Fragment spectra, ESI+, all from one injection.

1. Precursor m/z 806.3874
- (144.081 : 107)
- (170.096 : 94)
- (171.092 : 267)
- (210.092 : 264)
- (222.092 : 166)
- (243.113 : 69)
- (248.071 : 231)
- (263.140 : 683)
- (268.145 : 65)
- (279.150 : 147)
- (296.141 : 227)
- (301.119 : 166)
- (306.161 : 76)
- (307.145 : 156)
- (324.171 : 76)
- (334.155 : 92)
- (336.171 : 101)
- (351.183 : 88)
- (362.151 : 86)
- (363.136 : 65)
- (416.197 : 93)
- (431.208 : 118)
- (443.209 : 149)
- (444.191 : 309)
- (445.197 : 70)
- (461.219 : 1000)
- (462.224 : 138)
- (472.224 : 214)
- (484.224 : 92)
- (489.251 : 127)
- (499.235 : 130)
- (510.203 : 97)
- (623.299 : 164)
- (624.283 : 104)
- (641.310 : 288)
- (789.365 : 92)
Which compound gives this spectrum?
By mass alone: 171.092 C11H11N2+, 170.096 C12H12N+, 144.081 C10H10N+. No formula scored well. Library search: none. Elutes at 213 s.

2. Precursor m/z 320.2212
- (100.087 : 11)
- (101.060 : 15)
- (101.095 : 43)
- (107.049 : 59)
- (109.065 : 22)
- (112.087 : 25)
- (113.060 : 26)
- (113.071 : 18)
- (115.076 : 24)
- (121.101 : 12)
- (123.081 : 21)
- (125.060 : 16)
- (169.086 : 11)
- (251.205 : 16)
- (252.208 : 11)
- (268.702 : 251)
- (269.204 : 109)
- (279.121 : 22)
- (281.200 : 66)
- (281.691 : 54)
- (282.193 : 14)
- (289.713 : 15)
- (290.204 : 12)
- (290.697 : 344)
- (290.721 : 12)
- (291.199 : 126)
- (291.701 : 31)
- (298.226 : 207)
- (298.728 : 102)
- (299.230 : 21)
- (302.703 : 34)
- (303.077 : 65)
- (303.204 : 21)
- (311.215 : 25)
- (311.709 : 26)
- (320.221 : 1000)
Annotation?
By mass alone: 123.081 C8H11O+, 115.076 C6H11O2+, 113.071 C5H9N2O+, 113.060 C6H9O2+, 112.087 C5H10N3+, 109.065 C7H9O+, 107.049 C7H7O+. No formula scored well. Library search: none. Elutes at 297 s.

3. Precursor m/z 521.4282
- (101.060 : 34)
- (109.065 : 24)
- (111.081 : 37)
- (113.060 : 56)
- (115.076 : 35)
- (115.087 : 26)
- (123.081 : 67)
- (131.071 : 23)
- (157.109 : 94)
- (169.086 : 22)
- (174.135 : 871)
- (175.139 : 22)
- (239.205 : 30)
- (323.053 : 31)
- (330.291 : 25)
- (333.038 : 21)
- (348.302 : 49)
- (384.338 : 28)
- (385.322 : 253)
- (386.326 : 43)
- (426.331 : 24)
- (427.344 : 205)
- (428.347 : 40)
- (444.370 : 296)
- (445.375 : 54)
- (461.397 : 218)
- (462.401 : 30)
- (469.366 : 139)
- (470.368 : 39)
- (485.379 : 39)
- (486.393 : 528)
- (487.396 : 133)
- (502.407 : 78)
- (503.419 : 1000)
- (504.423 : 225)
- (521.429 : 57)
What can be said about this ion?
Losses from the precursor: H2O to 503.419, H2O + NH3 to 486.393. By mass alone: 174.135 C6H16N5O+, 157.109 C6H13N4O+, 123.081 C8H11O+, 113.060 C6H9O2+. Tentative formulas, best first: C27H53N8O2+ (score 0.41, explains 74%). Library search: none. Elutes at 314 s.

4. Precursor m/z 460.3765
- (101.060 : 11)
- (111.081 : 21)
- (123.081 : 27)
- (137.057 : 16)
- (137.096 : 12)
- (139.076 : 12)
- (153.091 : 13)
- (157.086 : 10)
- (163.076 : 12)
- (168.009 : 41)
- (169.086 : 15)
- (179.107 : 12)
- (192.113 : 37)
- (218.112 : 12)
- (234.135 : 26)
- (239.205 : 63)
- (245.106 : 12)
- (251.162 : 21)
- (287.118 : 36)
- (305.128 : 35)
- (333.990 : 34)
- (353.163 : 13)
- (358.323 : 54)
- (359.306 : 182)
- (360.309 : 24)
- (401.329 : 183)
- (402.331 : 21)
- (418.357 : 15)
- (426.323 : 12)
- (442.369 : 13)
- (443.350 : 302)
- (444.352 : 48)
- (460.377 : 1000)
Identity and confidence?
Losses from the precursor: NH3 to 443.350. By mass alone: 123.081 C8H11O+, 111.081 C7H11O+. No formula scored well. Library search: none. Elutes at 315 s.

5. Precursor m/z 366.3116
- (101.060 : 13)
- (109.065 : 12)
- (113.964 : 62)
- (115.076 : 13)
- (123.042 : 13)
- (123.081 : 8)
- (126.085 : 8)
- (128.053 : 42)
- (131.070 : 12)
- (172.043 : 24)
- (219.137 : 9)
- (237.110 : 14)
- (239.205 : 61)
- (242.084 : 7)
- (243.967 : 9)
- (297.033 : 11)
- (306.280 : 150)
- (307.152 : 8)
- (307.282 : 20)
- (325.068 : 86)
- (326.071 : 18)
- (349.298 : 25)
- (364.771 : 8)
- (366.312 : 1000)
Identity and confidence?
By mass alone: 131.070 C6H11O3+, 123.081 C8H11O+, 115.076 C6H11O2+, 109.065 C7H9O+, 101.060 C5H9O2+. No formula scored well. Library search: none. Elutes at 315 s.

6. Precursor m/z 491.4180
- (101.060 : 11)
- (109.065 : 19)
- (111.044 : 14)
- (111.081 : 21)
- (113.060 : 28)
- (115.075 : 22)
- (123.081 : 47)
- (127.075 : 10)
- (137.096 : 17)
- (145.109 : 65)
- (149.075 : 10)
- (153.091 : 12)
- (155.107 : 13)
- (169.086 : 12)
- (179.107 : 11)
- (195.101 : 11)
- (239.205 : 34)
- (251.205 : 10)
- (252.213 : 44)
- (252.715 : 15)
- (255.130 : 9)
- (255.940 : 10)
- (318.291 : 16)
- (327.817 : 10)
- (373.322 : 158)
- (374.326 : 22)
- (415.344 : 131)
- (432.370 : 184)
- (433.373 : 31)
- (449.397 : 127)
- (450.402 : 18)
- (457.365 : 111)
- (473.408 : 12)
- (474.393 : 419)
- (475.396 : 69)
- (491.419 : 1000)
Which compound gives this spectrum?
Losses from the precursor: NH3 to 474.393. By mass alone: 145.109 C5H13N4O+, 123.081 C8H11O+, 115.075 C6H11O2+, 113.060 C6H9O2+. No formula scored well. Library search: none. Elutes at 335 s.

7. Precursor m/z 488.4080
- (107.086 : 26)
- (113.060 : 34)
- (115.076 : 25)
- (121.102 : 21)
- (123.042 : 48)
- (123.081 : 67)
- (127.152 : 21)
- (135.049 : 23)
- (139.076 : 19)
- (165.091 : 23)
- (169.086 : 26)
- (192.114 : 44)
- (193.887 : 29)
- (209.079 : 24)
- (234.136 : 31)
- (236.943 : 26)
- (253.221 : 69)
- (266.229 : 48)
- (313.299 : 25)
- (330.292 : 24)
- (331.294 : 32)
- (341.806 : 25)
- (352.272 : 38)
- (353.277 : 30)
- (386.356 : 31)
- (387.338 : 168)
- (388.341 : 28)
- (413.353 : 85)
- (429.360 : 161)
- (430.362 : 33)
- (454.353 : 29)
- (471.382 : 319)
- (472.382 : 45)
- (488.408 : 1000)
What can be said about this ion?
Losses from the precursor: NH3 to 471.382. By mass alone: 169.086 C9H13O3+, 123.081 C8H11O+, 121.102 C9H13+, 115.076 C6H11O2+, 113.060 C6H9O2+, 107.086 C8H11+. No formula scored well. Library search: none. Elutes at 360 s.

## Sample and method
Species: Pseudomonas sp. GV058
Instrument: Q Exactive
Material: culture supernatant
Extract: methanol-water (1:1)
Strain: Pseudomonas sp. GV058
Medium: R2A
Method: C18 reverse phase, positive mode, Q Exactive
Title: Populus trees 153 microbial isolates
Accession: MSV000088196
